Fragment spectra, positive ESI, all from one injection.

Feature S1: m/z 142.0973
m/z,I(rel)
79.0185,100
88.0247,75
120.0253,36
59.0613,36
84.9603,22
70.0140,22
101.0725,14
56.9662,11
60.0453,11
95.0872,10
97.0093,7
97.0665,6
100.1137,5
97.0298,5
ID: Likely formula C6H11N3O ([M+H]+, ion C6H12N3O+). Much of the strong signal is not assigned to this ion. It comes off at 3.3 min.

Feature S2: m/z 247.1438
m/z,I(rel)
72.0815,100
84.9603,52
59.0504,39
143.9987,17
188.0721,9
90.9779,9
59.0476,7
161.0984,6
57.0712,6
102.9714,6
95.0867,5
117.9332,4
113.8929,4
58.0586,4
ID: Ion formula C14H19N2O2+; adduct and structure open. A better scan would help confirm this. Estimated probability 0.96. It comes off at 3.3 min.
Peaks:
- 188.0721 = C11H10NO2+ (loss of C3H9N)
- 95.0867 = C7H11+
- 72.0815 = C4H10N+
- 59.0504 = C3H7O+
- 57.0712 = C4H9+

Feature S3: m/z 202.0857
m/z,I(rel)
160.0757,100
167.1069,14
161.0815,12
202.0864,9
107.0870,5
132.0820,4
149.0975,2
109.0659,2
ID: Best ion formula, uncertain: C12H12NO2+. Estimated probability 0.50. It comes off at 3.3 min.
Peaks:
- 202.0864 = C12H12NO2+ (precursor)
- 160.0757 = C10H10NO+ (loss of C2H2O)

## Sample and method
Study organism: Law enforcement seizures, Powder
Study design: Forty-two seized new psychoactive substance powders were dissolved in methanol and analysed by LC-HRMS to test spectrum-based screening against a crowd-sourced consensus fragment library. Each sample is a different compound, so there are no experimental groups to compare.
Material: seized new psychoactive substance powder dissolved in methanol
Extract: methanol
Project: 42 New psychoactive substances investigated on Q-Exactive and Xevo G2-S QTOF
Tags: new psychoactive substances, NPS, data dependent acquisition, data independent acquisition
